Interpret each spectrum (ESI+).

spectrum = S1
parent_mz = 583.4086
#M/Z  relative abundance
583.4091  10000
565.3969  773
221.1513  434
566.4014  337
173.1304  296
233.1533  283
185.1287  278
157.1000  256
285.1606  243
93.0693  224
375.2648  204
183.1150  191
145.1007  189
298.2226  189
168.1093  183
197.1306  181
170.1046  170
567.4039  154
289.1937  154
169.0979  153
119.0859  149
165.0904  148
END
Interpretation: Tentative composition C40H55O3+. Another ion of the same compound would help confirm this. Retention time: 10.7 min. Energy setting: 10.

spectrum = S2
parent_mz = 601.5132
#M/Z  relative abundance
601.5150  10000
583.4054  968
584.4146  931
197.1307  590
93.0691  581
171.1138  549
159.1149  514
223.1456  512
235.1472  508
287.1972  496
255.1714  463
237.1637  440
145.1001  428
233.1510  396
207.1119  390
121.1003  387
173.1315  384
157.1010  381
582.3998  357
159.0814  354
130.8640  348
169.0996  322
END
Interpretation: No annotation. Retention time: 10.6 min. Energy setting: 10.

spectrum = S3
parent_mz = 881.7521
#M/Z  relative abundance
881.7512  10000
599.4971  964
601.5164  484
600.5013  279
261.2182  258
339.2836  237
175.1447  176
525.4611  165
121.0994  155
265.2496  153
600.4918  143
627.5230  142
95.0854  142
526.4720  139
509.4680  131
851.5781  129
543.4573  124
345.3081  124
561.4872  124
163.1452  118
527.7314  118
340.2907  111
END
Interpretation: Tentative composition C57H101O6+. Retention time: 10.6 min. Energy setting: 10.

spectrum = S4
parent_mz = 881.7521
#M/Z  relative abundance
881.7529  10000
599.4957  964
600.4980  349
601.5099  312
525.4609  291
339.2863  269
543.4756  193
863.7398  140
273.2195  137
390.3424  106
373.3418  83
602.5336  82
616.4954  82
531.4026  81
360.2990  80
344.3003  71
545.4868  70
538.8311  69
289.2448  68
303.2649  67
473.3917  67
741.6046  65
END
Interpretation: Composition C57H101O6+; not identified further. This scan alone may not settle the call. Retention time: 10.6 min. Energy setting: 10.

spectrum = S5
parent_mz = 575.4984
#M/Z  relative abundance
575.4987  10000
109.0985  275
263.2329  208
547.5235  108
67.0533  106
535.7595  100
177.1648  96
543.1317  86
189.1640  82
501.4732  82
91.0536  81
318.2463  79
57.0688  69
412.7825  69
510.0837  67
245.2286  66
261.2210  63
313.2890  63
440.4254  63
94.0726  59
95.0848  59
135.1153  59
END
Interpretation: Tentative composition C37H67O4+. This scan alone may not settle the call. Retention time: 10.6 min. Energy setting: 10.

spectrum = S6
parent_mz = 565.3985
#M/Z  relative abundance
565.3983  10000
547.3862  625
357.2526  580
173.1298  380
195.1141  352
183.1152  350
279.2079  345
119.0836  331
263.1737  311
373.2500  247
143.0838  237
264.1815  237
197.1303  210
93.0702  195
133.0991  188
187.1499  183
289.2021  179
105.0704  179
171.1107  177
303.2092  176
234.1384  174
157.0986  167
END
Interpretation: Composition C40H53O2+; not identified further. This scan alone may not settle the call. Retention time: 10.7 min. Energy setting: 10.

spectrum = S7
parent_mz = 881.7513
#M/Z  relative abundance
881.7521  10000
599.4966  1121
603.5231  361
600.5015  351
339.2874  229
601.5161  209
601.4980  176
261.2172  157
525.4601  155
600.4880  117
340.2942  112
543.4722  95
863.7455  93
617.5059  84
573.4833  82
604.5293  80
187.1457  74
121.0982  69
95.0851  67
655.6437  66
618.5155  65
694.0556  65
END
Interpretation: Tentative composition C57H101O6+. This scan alone may not settle the call. Retention time: 10.6 min. Energy setting: 10.

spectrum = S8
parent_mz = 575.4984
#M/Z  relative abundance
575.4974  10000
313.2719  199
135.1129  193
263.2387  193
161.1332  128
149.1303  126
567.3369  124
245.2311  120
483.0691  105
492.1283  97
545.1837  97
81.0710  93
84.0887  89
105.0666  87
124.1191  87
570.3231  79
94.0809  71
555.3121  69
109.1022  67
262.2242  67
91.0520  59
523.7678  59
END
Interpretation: Tentative composition C37H67O4+. This scan alone may not settle the call. Retention time: 10.6 min. Energy setting: 10.

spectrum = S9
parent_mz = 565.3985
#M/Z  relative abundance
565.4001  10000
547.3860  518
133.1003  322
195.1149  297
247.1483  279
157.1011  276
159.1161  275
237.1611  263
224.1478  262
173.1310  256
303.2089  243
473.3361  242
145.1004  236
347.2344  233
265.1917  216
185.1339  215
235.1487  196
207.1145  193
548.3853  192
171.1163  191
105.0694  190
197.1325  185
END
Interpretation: Composition C40H53O2+; not identified further. Retention time: 10.7 min. Energy setting: 10.
Assigned peaks: 105.0694 C8H9+; 133.1003 C10H13+; 145.1004 C11H13+; 157.1011 C12H13+; 159.1161 C12H15+; 171.1163 C13H15+; 173.1310 C13H17+; 195.1149 C15H15+; 197.1325 C15H17+; 235.1487 C18H19+; 247.1483 C19H19+; 303.2089 C23H27+; 347.2344 C25H31O+; 565.4001 C40H53O2+ (precursor)

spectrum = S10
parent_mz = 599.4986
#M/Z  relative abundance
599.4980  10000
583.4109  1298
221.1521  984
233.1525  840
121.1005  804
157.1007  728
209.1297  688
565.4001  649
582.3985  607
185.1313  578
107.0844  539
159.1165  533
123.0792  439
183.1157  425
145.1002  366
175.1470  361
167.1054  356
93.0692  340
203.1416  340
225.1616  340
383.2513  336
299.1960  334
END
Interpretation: Tentative composition C39H67O4+. This scan alone may not settle the call. Retention time: 10.6 min. Energy setting: 10.
Assigned peaks: 93.0692 C7H9+; 107.0844 C8H11+; 121.1005 C9H13+; 123.0792 C8H11O+; 145.1002 C11H13+; 157.1007 C12H13+; 159.1165 C12H15+; 167.1054 C10H15O2+; 175.1470 C13H19+; 183.1157 C14H15+; 185.1313 C14H17+; 203.1416 C14H19O+; 221.1521 C14H21O2+; 225.1616 C17H21+; 233.1525 C15H21O2+; 599.4980 C39H67O4+ (precursor)

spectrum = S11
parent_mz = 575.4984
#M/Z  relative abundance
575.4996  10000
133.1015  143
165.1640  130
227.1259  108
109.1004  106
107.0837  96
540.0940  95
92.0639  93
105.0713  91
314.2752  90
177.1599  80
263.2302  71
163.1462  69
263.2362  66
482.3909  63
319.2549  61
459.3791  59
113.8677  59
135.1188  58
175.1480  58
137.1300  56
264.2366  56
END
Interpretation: Tentative composition C37H67O4+. Retention time: 10.6 min. Energy setting: 10.

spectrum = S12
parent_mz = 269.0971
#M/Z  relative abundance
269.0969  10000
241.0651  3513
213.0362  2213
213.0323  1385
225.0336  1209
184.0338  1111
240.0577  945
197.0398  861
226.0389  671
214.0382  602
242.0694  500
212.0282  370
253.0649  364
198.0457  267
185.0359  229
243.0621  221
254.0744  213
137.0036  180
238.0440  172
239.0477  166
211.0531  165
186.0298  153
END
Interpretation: Composition C17H17OS+; not identified further. This scan alone may not settle the call. Retention time: 10.6 min. Energy setting: 10.

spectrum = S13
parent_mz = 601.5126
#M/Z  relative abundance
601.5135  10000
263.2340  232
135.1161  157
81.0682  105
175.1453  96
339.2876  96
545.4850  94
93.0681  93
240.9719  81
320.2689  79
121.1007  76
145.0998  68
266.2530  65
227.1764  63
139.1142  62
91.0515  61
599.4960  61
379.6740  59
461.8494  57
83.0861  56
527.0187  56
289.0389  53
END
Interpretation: No confident match or formula. Retention time: 10.6 min. Energy setting: 10.

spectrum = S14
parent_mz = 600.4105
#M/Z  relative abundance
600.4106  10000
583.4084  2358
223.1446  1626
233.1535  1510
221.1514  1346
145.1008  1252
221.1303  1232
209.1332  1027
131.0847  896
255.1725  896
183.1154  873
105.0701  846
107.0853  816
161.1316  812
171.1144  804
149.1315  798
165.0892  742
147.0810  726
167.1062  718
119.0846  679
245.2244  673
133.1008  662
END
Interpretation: Not annotated. Retention time: 10.7 min. Energy setting: 10.

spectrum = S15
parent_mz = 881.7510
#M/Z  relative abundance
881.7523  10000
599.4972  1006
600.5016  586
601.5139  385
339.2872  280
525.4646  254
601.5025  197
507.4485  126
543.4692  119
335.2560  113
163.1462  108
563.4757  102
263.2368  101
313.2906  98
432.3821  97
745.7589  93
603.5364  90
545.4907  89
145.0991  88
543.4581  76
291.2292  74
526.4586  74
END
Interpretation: Ion C57H101O6+, likely [M+H]+ of C57H100O6; structure open. Class: Glycerolipids. Retention time: 10.7 min. Energy setting: 10.
Assigned peaks: 263.2368 C18H31O+; 291.2292 C19H31O2+; 335.2560 C21H35O3+; 339.2872 C21H39O3+; 525.4646 C36H61O2+; 543.4581 C32H63O6+; 545.4907 C36H65O3+; 599.4972 C39H67O4+; 601.5139 C39H69O4+; 603.5364 C39H71O4+; 745.7589 C54H97+; 881.7523 C57H101O6+ (precursor)

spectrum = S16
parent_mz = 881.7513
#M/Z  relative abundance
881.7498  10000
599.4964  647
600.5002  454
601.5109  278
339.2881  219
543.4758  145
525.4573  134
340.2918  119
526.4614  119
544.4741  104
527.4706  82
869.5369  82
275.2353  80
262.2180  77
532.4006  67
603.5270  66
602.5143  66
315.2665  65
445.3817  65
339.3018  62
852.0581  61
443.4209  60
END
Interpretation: Tentative composition C57H101O6+. This scan alone may not settle the call. Retention time: 10.6 min. Energy setting: 10.

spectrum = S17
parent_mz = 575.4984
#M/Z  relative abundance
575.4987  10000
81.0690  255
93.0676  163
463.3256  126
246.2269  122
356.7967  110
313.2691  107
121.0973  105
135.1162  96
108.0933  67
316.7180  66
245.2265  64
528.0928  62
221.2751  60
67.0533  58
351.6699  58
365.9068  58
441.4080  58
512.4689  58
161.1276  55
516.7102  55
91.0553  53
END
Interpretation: Tentative composition C37H67O4+. This scan alone may not settle the call. Retention time: 10.6 min. Energy setting: 10.

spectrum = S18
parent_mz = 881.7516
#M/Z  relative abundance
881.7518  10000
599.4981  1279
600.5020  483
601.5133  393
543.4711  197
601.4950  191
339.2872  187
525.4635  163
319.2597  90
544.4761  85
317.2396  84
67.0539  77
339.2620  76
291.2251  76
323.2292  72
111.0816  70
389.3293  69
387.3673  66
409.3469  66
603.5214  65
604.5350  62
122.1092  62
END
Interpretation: Ion C57H101O6+, likely [M+H]+ of C57H100O6; structure open. Class: Glycerolipids. Retention time: 10.6 min. Energy setting: 10.
Assigned peaks: 67.0539 C5H7+; 339.2872 C21H39O3+; 409.3469 C29H45O+; 525.4635 C36H61O2+; 599.4981 C39H67O4+; 601.5133 C39H69O4+; 881.7518 C57H101O6+ (precursor)

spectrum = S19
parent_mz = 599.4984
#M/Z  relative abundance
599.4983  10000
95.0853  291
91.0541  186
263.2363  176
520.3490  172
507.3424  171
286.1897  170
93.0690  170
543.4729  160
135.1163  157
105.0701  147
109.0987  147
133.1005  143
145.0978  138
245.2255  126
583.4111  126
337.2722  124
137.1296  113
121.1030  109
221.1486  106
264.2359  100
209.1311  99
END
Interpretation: Tentative composition C39H67O4+. Retention time: 10.6 min. Energy setting: 10.

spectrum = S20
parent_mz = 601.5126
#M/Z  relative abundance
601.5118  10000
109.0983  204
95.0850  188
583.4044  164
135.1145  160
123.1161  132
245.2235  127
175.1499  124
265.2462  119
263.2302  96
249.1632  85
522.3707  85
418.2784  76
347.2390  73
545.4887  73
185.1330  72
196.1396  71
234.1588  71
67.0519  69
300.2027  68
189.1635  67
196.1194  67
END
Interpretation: Unassigned. Retention time: 10.6 min. Energy setting: 10.

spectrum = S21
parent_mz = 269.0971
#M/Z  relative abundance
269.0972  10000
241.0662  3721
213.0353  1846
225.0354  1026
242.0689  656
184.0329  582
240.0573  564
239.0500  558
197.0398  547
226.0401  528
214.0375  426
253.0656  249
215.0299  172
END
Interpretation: [M+H]+ of C17H16OS; a weak lead is 2,4-Diethyl-thioxanthen-9-one, CCc1cc(CC)c2sc3ccccc3c(=O)c2c1 or something close to it. This scan alone may not settle the call. Retention time: 10.6 min. Energy setting: 10.
Possible structures for C17H16OS [M+H]+ (probability): 2,4-Diethyl-thioxanthen-9-one, CCc1cc(CC)c2sc3ccccc3c(=O)c2c1 38%; not listed 62%
Assigned peaks: 184.0329 C12H8S+•; 213.0353 C13H9OS+; 225.0354 C14H9OS+; 239.0500 C15H11OS+; 241.0662 C15H13OS+; 253.0656 C16H13OS+; 269.0972 C17H17OS+ (precursor)

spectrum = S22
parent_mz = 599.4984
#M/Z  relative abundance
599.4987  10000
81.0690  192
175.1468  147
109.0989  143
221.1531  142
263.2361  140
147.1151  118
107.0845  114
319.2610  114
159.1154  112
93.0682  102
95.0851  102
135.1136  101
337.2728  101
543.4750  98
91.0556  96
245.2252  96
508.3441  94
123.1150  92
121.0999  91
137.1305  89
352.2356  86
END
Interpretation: Tentative composition C39H67O4+. This scan alone may not settle the call. Retention time: 10.6 min. Energy setting: 10.
Assigned peaks: 81.0690 C6H9+; 95.0851 C7H11+; 107.0845 C8H11+; 121.0999 C9H13+; 159.1154 C12H15+; 175.1468 C13H19+; 221.1531 C14H21O2+; 245.2252 C18H29+; 263.2361 C18H31O+; 319.2610 C21H35O2+; 337.2728 C21H37O3+; 543.4750 C36H63O3+; 599.4987 C39H67O4+ (precursor)

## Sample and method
Mass spectrometer: Waters SYNAPT G2-S
